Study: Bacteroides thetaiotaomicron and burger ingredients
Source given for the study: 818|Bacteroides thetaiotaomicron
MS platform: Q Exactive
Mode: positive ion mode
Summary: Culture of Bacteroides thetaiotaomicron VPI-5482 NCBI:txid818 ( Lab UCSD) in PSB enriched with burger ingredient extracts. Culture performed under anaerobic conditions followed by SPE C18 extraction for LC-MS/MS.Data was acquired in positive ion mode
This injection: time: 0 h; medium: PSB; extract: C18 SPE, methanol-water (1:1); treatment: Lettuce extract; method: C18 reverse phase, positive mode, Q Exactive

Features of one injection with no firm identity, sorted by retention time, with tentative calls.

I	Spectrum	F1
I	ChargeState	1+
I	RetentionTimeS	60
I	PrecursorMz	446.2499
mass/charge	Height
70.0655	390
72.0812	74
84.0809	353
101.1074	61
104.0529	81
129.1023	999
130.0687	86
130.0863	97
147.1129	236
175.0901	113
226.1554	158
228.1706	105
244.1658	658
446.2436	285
Small ions: 147.1129 C6H15N2O2+, 130.0863 C6H12NO2+, 129.1023 C6H13N2O+, 101.1074 C5H13N2+, 84.0809 C5H10N+, 72.0812 C4H10N+, 70.0655 C4H8N+. Often a marker: 84.0809 (lysine or pipecolate immonium), 70.0655 (proline immonium); isomers are possible. Formula candidates: C20H36N3O8+, score 0.33.

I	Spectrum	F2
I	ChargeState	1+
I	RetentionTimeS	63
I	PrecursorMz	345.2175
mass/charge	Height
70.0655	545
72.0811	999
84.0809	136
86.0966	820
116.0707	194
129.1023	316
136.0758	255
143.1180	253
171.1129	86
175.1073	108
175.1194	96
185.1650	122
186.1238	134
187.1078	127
Formula candidates: C20H29N2O3+, score 0.53. Top candidate: [M+H]+ of C20H28N2O3. If C20H29N2O3+: assigned ions: 187.1078 C8H15N2O3+, 185.1650 C10H21N2O+, 175.1073 C7H15N2O3+, 171.1129 C8H15N2O2+, 143.1180 C7H15N2O+, 136.0758 C8H10NO+, 129.1023 C6H13N2O+, 116.0707 C5H10NO2+, 86.0966 C5H12N+, 84.0809 C5H10N+, 72.0811 C4H10N+, 70.0655 C4H8N+.

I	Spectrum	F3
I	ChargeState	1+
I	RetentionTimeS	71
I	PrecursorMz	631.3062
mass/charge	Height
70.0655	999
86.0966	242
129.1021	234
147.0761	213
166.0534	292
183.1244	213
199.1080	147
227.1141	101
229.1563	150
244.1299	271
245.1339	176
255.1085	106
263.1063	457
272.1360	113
Small ions: 147.0761 C5H11N2O3+, 129.1021 C6H13N2O+, 86.0966 C5H12N+, 70.0655 C4H8N+. Often a marker: 86.0966 (leucine or isoleucine immonium), 70.0655 (proline immonium); isomers are possible.

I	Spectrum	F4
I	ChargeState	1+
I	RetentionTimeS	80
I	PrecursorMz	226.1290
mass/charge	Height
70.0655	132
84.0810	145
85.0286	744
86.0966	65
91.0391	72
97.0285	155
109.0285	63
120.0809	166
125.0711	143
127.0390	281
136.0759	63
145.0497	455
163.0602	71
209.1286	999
Likely formula C8H16O6 ([M+NH4]+, ion C8H20NO6+). Likely class: Organooxygen compounds.
Chance of each structure for C8H16O6 [M+NH4]+: Eleutheroside C, CCOC1OC(CO)C(O)C(O)C1O (32%) | not listed (68%)
Peak assignments: 85.0286 = C4H5O2+ | 91.0391 = C3H7O3+ | 97.0285 = C5H5O2+ | 109.0285 = C6H5O2+ | 127.0390 = C6H7O3+ | 145.0497 = C6H9O4+ | 163.0602 = C6H11O5+

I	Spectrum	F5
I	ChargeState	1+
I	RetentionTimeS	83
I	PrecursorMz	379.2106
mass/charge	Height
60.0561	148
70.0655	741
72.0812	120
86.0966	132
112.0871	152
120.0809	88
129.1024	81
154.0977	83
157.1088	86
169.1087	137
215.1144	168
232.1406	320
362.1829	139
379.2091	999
Likely Arg-Gly-Phe, NC(N)=NCCCC(N)C(=O)NCC(=O)NC(Cc1ccccc1)C(=O)O or a close isomer (C17H26N6O4, [M+H]+). Likely class: Polypeptides.
Chance of each structure for C17H26N6O4 [M+H]+: Arg-Gly-Phe, NC(N)=NCCCC(N)C(=O)NCC(=O)NC(Cc1ccccc1)C(=O)O (71%) | not listed (29%)
Peak assignments: 70.0655 = C4H8N+ | 72.0812 = C4H10N+ | 86.0966 = C5H12N+ | 112.0871 = C5H10N3+ | 120.0809 = C8H10N+ | 129.1024 = C6H13N2O+ | 154.0977 = C7H12N3O+ | 157.1088 = C6H13N4O+ | 169.1087 = C7H13N4O+ | 215.1144 = C8H15N4O3+ | 232.1406 = C8H18N5O3+ | 362.1829 = C17H24N5O4+ | 379.2091 = precursor

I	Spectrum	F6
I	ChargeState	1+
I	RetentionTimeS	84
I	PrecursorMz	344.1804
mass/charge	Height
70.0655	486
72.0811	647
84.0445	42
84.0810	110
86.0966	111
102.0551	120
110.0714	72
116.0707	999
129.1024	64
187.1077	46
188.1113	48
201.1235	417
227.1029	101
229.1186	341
Likely formula C15H25N3O6 ([M+H]+, ion C15H26N3O6+).
Peak assignments: 70.0655 = C4H8N+ | 72.0811 = C4H10N+ | 84.0445 = C4H6NO+ | 84.0810 = C5H10N+ | 86.0966 = C5H12N+ | 102.0551 = C4H8NO2+ | 110.0714 = C5H8N3+ | 116.0707 = C5H10NO2+ | 129.1024 = C6H13N2O+ | 187.1077 = C8H15N2O3+ | 201.1235 = C9H17N2O3+ | 227.1029 = C10H15N2O4+ | 229.1186 = C10H17N2O4+

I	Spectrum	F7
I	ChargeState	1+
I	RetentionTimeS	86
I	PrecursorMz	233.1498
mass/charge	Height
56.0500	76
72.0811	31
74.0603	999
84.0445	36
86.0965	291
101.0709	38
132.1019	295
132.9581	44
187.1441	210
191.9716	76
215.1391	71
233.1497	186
Likely formula C10H20N2O4 ([M+H]+, ion C10H21N2O4+). Likely class: Carboxylic acids and derivatives.
Chance of each structure for C10H20N2O4 [M+H]+: Threonylleucine, CC(C)CC(NC(=O)C(N)C(C)O)C(=O)O (30%) | Thr-Ile, CCC(C)C(NC(=O)C(N)C(C)O)C(=O)O (10%) | not listed (60%)
Peak assignments: 56.0500 = C3H6N+ | 74.0603 = C3H8NO+ | 86.0965 = C5H12N+ | 132.1019 = C6H14NO2+ | 187.1441 = C9H19N2O2+ | 215.1391 = C10H19N2O3+ | 233.1497 = precursor

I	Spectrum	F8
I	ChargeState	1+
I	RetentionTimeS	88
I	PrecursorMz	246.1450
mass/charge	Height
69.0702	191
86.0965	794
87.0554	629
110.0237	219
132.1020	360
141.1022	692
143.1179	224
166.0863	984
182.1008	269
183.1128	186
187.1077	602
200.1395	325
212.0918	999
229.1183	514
Likely formula C10H19N3O4 ([M+H]+, ion C10H20N3O4+). Likely class: Carboxylic acids and derivatives.
Chance of each structure for C10H19N3O4 [M+H]+: Asparaginyl-Isoleucine, CCC(C)C(NC(=O)C(N)CC(N)=O)C(=O)O (18%) | Asn-Leu, CC(C)CC(NC(=O)C(N)CC(N)=O)C(=O)O (4%) | not listed (78%)
Peak assignments: 69.0702 = C5H9+ | 86.0965 = C5H12N+ | 87.0554 = C3H7N2O+ | 110.0237 = C5H4NO2+ | 132.1020 = C6H14NO2+ | 141.1022 = C7H13N2O+ | 143.1179 = C7H15N2O+ | 166.0863 = C9H12NO2+ | 183.1128 = C9H15N2O2+ | 187.1077 = C8H15N2O3+ | 200.1395 = C9H18N3O2+ | 229.1183 = C10H17N2O4+
